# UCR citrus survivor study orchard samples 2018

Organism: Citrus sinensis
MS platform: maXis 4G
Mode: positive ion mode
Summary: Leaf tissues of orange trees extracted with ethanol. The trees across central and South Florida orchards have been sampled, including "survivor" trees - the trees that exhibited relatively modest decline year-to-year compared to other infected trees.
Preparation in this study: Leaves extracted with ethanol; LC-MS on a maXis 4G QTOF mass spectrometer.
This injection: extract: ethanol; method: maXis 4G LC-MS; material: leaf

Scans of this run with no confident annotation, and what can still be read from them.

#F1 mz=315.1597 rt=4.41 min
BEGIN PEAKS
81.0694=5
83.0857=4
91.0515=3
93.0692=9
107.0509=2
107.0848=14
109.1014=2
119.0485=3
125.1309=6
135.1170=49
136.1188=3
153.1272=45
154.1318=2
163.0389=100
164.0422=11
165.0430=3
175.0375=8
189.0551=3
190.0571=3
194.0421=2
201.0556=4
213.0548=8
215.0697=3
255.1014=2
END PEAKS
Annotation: C19H23O4+; most likely C19H22O4 as [M+H]+. No structure assigned.
Structure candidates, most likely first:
- CC(=CCOc1ccc2ccc(=O)oc2c1)CCC1OC1(C)C as [M+H]+: 0.06
- Marmin, CC(=CCOc1ccc2ccc(=O)oc2c1)CCC(O)C(C)(C)O as [M+H-H2O]+: 0.06
- C=C(C)C(O)CCC(C)=CCOc1ccc2ccc(=O)oc2c1 as [M+H]+: 0.06
- 7-(8-hydroxy-3,7-dimethylocta-2,6-dienoxy)chromen-2-one, CC(=CCCC(C)=CCOc1ccc2ccc(=O)oc2c1)CO as [M+H]+: 0.03
- not listed: 0.79
Assigned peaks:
- 81.0694 C6H9+
- 83.0857 C6H11+
- 93.0692 C7H9+
- 107.0848 C8H11+
- 135.1170 C10H15+
- 153.1272 C10H17O+
- 163.0389 C9H7O3+
- 213.0548 C13H9O3+

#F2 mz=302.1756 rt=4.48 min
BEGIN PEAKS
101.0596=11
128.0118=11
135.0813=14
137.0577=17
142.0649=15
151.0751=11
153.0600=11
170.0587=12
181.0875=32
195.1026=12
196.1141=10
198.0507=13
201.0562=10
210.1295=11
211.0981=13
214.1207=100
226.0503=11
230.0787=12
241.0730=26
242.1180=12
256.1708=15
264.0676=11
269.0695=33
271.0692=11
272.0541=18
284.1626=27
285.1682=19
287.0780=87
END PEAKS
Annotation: Tentative composition C18H24NO3+.

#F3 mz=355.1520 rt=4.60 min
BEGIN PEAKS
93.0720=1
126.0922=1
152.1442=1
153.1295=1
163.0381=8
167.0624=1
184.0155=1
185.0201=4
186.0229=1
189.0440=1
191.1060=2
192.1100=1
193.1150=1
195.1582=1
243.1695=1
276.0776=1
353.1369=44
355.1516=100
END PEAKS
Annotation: Tentative composition C19H24NaO5+.

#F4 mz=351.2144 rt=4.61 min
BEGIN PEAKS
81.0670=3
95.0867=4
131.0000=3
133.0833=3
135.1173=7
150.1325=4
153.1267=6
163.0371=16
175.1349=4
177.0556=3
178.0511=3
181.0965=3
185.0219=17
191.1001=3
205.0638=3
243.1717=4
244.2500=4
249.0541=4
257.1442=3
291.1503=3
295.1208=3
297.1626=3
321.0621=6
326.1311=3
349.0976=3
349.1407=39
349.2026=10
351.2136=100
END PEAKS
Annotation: Tentative composition C18H32NaO5+. The call may need more than this one scan.

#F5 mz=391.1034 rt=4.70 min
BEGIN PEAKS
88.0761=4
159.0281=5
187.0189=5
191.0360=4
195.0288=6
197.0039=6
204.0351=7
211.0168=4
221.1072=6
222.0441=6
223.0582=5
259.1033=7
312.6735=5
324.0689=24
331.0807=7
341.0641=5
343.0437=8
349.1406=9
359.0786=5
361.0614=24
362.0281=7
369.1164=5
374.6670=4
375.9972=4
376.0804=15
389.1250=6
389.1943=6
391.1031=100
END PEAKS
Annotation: The ion is C19H19O9+. A better scan would help confirm this.

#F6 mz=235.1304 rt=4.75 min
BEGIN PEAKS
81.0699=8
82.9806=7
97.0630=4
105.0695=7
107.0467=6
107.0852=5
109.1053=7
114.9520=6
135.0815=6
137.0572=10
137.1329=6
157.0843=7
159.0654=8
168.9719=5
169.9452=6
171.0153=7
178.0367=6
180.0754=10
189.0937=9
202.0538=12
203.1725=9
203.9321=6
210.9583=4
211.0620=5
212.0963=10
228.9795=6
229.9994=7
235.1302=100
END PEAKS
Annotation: The ion is C12H20NaO3+. A better scan would help confirm this.

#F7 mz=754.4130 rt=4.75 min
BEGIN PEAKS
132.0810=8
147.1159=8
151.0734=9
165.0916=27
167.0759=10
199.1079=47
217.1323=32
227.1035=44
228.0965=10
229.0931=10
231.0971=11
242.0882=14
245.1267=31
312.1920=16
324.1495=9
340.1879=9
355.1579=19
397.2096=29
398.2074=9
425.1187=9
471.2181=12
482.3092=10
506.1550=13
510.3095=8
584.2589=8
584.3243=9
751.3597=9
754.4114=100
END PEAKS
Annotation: Fragments with one fitting formula: 165.0916 C10H13O2+, 132.0810 C9H10N+.

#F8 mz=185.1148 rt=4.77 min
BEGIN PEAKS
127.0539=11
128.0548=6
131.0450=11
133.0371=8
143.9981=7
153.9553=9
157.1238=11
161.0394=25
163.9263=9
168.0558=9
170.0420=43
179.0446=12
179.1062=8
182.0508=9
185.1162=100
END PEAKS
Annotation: No annotation.
